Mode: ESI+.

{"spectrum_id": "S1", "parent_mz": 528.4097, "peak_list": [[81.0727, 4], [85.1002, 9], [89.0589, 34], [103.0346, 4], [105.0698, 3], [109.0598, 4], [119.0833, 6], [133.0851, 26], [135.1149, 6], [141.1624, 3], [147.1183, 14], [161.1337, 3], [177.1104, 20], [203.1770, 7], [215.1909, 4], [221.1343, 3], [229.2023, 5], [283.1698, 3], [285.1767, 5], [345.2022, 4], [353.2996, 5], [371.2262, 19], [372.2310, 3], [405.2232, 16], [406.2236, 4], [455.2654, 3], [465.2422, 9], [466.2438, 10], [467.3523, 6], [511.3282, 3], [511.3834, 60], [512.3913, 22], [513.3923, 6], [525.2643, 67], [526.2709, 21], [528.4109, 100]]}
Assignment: C26H58NO9+; most likely C26H54O9 as [M+NH4]+. No structure assigned. Retention 352 s.

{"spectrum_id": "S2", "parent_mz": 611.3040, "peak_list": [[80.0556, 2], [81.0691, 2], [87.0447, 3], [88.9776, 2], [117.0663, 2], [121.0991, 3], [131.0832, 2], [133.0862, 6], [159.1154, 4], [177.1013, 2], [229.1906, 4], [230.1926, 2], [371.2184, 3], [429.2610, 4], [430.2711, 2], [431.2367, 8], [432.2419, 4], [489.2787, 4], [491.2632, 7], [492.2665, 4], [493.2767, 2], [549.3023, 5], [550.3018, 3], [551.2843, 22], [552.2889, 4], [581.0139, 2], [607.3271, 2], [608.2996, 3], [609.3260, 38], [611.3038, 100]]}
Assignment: Best ion formula, uncertain: C29H48NaO12+. This scan alone may not settle the call. Retention 353 s.
Peak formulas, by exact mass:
- 81.0691 C6H9+
- 87.0447 C4H7O2+
- 133.0862 C6H13O3+
- 371.2184 C21H32NaO4+
- 431.2367 C23H36NaO6+
- 489.2787 C26H42NaO7+
- 549.3023 C28H46NaO9+ (loss of CH2O3)
- 611.3038 precursor

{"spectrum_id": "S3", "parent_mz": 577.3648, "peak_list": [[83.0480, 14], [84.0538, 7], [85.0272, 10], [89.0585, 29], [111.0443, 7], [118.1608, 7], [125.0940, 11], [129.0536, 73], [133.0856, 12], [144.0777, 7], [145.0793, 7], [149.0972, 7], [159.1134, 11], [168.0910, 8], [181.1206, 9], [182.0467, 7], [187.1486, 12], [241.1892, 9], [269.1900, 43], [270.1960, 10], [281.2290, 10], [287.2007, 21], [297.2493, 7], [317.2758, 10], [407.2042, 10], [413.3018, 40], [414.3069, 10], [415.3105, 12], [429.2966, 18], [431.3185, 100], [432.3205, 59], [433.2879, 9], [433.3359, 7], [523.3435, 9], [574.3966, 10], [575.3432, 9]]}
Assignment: Neutral losses: C6H10O5 to 415.3105. By mass alone: 111.0443 C6H7O2+, 89.0585 C4H9O2+. Retention 354 s.

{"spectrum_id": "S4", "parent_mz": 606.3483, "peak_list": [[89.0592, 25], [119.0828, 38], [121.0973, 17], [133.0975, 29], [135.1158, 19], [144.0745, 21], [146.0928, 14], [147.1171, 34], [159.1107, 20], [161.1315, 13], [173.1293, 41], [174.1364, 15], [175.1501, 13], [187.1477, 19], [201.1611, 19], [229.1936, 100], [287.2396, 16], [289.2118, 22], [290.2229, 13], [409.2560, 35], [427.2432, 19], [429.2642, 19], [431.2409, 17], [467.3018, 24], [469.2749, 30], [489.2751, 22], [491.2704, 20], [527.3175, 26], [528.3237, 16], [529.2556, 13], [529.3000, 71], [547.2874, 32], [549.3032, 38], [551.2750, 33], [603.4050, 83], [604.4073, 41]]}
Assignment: Best ion formula, uncertain: C29H52NO12+. This scan alone may not settle the call. Retention 354 s.

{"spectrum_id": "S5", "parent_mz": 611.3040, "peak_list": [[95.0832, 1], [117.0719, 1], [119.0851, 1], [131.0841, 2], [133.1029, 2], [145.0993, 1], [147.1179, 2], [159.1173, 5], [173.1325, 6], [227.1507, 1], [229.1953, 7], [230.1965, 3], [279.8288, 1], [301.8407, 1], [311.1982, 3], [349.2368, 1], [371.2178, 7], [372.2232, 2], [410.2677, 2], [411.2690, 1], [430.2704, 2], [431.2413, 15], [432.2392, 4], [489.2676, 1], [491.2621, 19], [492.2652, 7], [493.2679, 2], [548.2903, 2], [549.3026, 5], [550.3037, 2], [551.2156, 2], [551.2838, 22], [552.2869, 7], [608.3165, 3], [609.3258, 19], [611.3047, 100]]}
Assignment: Best ion formula, uncertain: C29H48NaO12+. This scan alone may not settle the call. Retention 355 s.
Peak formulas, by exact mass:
- 119.0851 C9H11+
- 159.1173 C12H15+
- 173.1325 C13H17+
- 229.1953 C17H25+
- 349.2368 C21H33O4+
- 371.2178 C21H32NaO4+
- 411.2690 C21H40NaO6+
- 431.2413 C23H36NaO6+
- 549.3026 C28H46NaO9+ (loss of CH2O3)
- 611.3047 precursor

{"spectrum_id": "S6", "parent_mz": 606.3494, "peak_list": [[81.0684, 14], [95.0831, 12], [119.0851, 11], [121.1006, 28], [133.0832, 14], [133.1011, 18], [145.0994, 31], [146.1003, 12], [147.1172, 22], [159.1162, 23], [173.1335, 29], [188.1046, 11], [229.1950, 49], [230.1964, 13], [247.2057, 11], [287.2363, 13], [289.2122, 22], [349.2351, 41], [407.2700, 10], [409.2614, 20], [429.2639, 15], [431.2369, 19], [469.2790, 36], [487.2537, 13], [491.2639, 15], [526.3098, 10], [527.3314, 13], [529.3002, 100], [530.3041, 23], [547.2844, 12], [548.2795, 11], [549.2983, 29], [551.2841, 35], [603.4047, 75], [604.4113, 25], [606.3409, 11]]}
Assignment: Best ion formula, uncertain: C29H52NO12+. This scan alone may not settle the call. Retention 355 s.
Peak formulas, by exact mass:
- 119.0851 C9H11+
- 121.1006 C9H13+
- 133.1011 C10H13+
- 147.1172 C11H15+
- 159.1162 C12H15+
- 229.1950 C17H25+
- 247.2057 C17H27O+
- 287.2363 C20H31O+
- 349.2351 C21H33O4+
- 409.2614 C26H35NO3+•
- 429.2639 C26H37O5+
- 469.2790 C25H41O8+
- 487.2537 C24H39O10+
- 491.2639 C27H39O8+
- 526.3098 C28H46O9+•
- 529.3002 C27H45O10+ (loss of C2H7NO2)
- 548.2795 C26H44O12+•
- 606.3409 precursor

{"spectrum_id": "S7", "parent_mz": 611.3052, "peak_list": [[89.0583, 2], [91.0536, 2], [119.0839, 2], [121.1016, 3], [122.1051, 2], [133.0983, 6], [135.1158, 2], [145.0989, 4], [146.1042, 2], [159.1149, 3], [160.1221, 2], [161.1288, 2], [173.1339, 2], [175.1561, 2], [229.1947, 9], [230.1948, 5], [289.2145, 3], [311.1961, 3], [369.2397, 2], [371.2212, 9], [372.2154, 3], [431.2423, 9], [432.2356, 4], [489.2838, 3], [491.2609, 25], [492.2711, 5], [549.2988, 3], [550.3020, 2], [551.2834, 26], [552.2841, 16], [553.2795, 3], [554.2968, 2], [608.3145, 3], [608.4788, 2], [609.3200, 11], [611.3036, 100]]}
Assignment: Best ion formula, uncertain: C29H48NaO12+. This scan alone may not settle the call. Retention 356 s.
Peak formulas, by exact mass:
- 91.0536 C7H7+
- 121.1016 C9H13+
- 135.1158 C10H15+
- 229.1947 C17H25+
- 311.1961 C19H28NaO2+
- 369.2397 C22H34NaO3+
- 431.2423 C23H36NaO6+
- 432.2356 C21H36O9+•
- 549.2988 C28H46NaO9+ (loss of CH2O3)
- 611.3036 precursor

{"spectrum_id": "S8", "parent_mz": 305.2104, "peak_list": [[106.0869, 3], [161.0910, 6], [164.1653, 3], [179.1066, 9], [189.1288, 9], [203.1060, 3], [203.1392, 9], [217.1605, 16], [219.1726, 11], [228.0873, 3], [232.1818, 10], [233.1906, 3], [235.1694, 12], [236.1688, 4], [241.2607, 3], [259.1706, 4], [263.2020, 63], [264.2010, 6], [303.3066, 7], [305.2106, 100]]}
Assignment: Composition C19H29O3+; not identified further. This scan alone may not settle the call. Retention 356 s.

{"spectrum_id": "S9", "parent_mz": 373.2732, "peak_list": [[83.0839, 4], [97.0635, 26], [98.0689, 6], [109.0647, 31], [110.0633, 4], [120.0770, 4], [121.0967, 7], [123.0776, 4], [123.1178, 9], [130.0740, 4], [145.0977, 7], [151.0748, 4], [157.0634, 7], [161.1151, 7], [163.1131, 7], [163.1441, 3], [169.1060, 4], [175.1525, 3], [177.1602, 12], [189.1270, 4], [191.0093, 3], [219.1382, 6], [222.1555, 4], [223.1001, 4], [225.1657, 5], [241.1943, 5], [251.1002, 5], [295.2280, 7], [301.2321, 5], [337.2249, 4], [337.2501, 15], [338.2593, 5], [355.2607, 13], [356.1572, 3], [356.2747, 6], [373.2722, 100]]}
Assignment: Composition C24H37O3+; not identified further. This scan alone may not settle the call. Retention 357 s.

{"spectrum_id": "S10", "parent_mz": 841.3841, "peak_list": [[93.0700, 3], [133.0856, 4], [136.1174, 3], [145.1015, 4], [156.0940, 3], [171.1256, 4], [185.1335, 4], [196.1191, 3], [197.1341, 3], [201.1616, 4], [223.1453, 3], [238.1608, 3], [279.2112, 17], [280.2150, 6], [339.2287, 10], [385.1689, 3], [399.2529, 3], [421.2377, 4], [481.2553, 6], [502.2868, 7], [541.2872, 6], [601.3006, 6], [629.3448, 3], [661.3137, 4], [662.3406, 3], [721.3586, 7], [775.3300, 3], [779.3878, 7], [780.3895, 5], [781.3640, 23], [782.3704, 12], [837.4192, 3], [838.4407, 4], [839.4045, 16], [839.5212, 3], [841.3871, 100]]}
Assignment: Best ion formula, uncertain: C41H54N8NaO10+. This scan alone may not settle the call. Retention 358 s.
Peak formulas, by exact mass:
- 93.0700 C7H9+
- 145.1015 C11H13+
- 156.0940 C12H12+•
- 196.1191 C8H14N5O+
- 279.2112 C21H27+
- 779.3878 C40H52N8NaO7+ (loss of CH2O3)
- 841.3871 precursor

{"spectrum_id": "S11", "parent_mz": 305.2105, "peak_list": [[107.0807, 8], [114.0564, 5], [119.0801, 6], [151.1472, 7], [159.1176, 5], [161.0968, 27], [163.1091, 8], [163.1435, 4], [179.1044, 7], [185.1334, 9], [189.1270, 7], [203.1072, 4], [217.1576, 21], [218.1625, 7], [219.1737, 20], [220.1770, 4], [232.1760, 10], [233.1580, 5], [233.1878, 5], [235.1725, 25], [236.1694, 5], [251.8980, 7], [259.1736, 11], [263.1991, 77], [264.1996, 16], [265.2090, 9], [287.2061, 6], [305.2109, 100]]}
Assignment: Composition C19H29O3+; not identified further. This scan alone may not settle the call. Retention 358 s.

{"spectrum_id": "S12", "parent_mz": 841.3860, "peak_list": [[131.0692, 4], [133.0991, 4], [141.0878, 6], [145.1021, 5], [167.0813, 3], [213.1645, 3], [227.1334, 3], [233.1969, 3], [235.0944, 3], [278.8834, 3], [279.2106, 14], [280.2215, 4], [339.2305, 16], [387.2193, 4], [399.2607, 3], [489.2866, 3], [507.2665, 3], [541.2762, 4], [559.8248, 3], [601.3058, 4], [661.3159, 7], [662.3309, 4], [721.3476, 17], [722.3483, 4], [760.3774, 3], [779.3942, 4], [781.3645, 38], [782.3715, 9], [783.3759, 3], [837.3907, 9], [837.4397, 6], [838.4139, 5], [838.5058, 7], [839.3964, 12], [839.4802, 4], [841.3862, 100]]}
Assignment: Best ion formula, uncertain: C41H54N8NaO10+. Retention 358 s.
Peak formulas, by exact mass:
- 131.0692 C6H11O3+
- 167.0813 C8H11N2O2+
- 213.1645 C16H21+
- 279.2106 C21H27+
- 841.3862 precursor

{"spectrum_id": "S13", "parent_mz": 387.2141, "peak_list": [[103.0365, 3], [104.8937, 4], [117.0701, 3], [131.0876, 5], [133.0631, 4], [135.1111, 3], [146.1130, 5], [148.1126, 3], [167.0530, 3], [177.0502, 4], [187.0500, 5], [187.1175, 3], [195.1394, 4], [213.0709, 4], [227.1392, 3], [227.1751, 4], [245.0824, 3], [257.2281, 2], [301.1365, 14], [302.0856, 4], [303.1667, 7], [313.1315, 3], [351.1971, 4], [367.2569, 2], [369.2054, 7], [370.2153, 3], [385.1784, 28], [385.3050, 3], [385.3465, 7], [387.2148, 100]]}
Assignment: Best ion formula, uncertain: C21H32NaO5+. Retention 359 s.

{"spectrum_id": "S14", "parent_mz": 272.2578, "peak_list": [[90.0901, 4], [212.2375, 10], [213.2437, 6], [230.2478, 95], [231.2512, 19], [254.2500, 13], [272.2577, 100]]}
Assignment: Composition C16H34NO2+; not identified further. This scan alone may not settle the call. Retention 359 s.
Ranked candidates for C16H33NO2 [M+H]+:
- 10% N-dodecyl-N-(2-hydroxyethyl)acetamide, CCCCCCCCCCCCN(CCO)C(C)=O
- 4% 2-(dimethylamino)dodecyl acetate, CCCCCCCCCCC(COC(C)=O)N(C)C
- 86% not listed
Peak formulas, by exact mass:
- 212.2375 C14H30N+ (loss of C2H4O2)
- 230.2478 C14H32NO+ (loss of C2H2O)
- 272.2577 precursor

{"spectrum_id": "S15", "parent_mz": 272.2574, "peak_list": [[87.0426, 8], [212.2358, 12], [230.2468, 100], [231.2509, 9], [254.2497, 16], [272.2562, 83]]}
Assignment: Composition C16H34NO2+; not identified further. This scan alone may not settle the call. Retention 359 s.
Peak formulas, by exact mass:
- 212.2358 C14H30N+ (loss of C2H4O2)
- 230.2468 C14H32NO+ (loss of C2H2O)
- 272.2562 precursor

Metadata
Sample origin: Homo sapiens
MS platform: maXis
Study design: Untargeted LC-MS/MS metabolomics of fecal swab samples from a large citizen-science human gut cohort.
Sample: clinical group: unhealthy (not otherwise specified); material: feces; extract: 90% ethanol, resuspended in 50% methanol
Title: AmericanGut3K dataset
Tags: Fecal
Accession: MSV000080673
